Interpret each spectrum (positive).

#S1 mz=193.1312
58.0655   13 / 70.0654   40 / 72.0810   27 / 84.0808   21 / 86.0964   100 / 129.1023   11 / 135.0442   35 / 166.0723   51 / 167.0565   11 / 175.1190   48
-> Ion formula probably C9H18N2NaO+. Another ion of the same compound would help confirm this. It comes off at 0.6 min.
Peaks:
  58.0655 C3H8N+
  70.0654 C4H8N+
  72.0810 C4H10N+
  84.0808 C5H10N+
  86.0964 C5H12N+
  129.1023 C6H13N2O+ (C3H5Na lost)

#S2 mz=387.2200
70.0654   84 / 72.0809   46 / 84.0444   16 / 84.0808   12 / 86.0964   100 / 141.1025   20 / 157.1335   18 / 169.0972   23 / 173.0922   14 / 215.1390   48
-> Fragments with one fitting formula: 86.0964 C5H12N+, 84.0808 C5H10N+, 84.0444 C4H6NO+, 72.0809 C4H10N+, 70.0654 C4H8N+. No confident formula. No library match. It comes off at 0.7 min.

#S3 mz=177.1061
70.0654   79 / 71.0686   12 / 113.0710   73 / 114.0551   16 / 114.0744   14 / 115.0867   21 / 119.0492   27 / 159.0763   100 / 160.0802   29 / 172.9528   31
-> Likely Citrulline, NC(=O)NCCCC(N)C(=O)O (C6H13N3O3, [M+H]+). The selected precursor is its M+1 isotope peak. It comes off at 0.8 min.

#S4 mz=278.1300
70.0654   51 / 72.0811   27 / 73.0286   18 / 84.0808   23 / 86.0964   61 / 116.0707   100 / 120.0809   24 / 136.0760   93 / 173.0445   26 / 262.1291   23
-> Fragments with one fitting formula: 120.0809 C8H10N+, 86.0964 C5H12N+, 84.0808 C5H10N+, 73.0286 C3H5O2+, 72.0811 C4H10N+, 70.0654 C4H8N+. Tentative formulas, best first: C15H21NO2P+ (61% of fragment height). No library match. It comes off at 0.9 min.

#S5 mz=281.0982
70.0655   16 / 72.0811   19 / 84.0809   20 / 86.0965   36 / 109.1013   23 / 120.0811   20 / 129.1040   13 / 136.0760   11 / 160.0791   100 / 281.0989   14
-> Ion formula probably C10H21N2O3S2+. It comes off at 1.5 min.
Peaks:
  70.0655 C4H8N+
  72.0811 C4H10N+
  84.0809 C5H10N+
  86.0965 C5H12N+
  109.1013 C8H13+
  120.0811 C8H10N+
  136.0760 C8H10NO+
  160.0791 C7H14NOS+
  281.0989 precursor

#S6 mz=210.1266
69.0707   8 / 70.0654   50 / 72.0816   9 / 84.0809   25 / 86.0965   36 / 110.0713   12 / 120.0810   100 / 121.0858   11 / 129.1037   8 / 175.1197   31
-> Fragments with one fitting formula: 120.0810 C8H10N+, 86.0965 C5H12N+, 84.0809 C5H10N+, 72.0816 C4H10N+, 70.0654 C4H8N+, 69.0707 C5H9+. Tentative formulas, best first: C15H16N+ (52% of fragment height). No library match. It comes off at 1.6 min.

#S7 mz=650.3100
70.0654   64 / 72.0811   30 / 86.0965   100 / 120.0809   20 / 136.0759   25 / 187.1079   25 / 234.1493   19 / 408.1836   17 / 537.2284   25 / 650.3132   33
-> Ion C27H45N7NaO10+, likely [M+Na]+ of C27H45N7O10; structure open. Another ion of the same compound would help confirm this. It comes off at 2.2 min.
Peaks:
  70.0654 C4H8N+
  72.0811 C4H10N+
  86.0965 C5H12N+
  120.0809 C8H10N+
  136.0759 C8H10NO+
  187.1079 C8H15N2O3+
  234.1493 C14H20NO2+
  650.3132 precursor

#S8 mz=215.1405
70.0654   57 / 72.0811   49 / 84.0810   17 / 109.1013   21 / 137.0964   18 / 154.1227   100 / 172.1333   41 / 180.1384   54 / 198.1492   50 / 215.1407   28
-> Ion formula probably C10H19N2O3+. A better scan would help confirm this. It comes off at 2.2 min.
Peaks:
  70.0654 C4H8N+
  72.0811 C4H10N+
  84.0810 C5H10N+
  109.1013 C8H13+
  137.0964 C9H13O+ (CH6N2O2 lost)
  154.1227 C9H16NO+ (CH3NO2 lost)
  172.1333 C9H18NO2+ (HNCO lost)
  215.1407 precursor
Chance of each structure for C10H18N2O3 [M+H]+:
  Dethiobiotin, CC1NC(=O)NC1CCCCCC(=O)O: 0.10
  not listed: 0.90

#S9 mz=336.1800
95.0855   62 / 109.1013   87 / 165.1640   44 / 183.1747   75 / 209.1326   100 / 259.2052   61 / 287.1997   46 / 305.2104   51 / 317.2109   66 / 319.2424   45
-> Fragments with one fitting formula: 165.1640 C12H21+, 109.1013 C8H13+, 95.0855 C7H11+. Tentative formulas, best first: C18H26NO5+ (53% of fragment height). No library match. It comes off at 3.2 min.

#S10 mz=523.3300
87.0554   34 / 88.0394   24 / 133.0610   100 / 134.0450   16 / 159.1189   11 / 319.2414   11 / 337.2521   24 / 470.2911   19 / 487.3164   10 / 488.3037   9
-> Tentative formulas, best first: C28H48N2O5P+ (91% of fragment height). If right, neutral C28H47N2O5P, [M+H]+. Assuming C28H48N2O5P+: fragments: 319.2414 C17H36O3P+, 88.0394 C3H6NO2+, 87.0554 C3H7N2O+. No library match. It comes off at 3.4 min.

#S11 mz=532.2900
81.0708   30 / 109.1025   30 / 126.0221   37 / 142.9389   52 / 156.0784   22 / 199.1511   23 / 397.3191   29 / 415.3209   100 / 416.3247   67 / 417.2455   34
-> Fragments with one fitting formula: 81.0708 C6H9+. No confident formula. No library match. It comes off at 3.8 min.

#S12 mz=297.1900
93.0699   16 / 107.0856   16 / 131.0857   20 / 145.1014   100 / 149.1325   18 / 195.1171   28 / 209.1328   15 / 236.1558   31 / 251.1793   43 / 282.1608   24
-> Fragments with one fitting formula: 149.1325 C11H17+, 107.0856 C8H11+, 93.0699 C7H9+. No confident formula. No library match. It comes off at 3.8 min.

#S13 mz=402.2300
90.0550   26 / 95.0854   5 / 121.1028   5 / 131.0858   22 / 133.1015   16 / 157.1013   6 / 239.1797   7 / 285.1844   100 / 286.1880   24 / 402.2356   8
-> Ion C23H32NO5+, likely [M+H]+ of C23H31NO5; structure open. It comes off at 4.2 min.
Peaks:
  90.0550 C3H8NO2+
  95.0854 C7H11+
  131.0858 C10H11+
  133.1015 C10H13+
  157.1013 C12H13+
  239.1797 C18H23+
  285.1844 C19H25O2+
Chance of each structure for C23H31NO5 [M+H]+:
  CC(NC(=O)C(C)c1ccc2c(c1)CCC1C(C)(C(=O)O)CCCC21C)C(=O)O (in silico): 0.12
  not listed: 0.88

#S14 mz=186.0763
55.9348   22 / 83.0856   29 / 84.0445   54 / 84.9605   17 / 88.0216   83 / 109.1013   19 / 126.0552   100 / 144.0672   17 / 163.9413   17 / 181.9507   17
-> Composition C8H12NO4+; not identified further. It comes off at 4.5 min.

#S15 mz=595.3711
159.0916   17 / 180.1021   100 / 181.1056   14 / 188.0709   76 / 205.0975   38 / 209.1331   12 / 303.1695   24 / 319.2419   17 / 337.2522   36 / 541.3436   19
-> Tentatively Trp-CA, CC(CCC(=O)NC(Cc1c[nH]c2ccccc12)C(=O)O)C1CCC2C3C(O)CC4CC(O)CCC4(C)C3CC(O)C12C (C35H50N2O6, [M+H]+). Class: Steroids and steroid derivatives. It comes off at 4.6 min.
Peaks:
  159.0916 C10H11N2+
  180.1021 C10H14NO2+
  188.0709 C11H10NO2+
  205.0975 C11H13N2O2+
  209.1331 C16H17+
  303.1695 C17H23N2O3+
  319.2419 C24H31+
  337.2522 C24H33O+
  541.3436 C35H45N2O3+ (3 H2O lost)
Chance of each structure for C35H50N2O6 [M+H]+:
  Trp-CA, CC(CCC(=O)NC(Cc1c[nH]c2ccccc12)C(=O)O)C1CCC2C3C(O)CC4CC(O)CCC4(C)C3CC(O)C12C: 0.58
  not listed: 0.42

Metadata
Species: Mus musculus
Acquired on: Q Exactive
Treatment: air (control)
Health: healthy
Method: RPLC positive mode Q Exactive
Genotype: Ldlr knockout
Time: age 15.5 weeks
Material: feces
Medium: high-fat diet
Study: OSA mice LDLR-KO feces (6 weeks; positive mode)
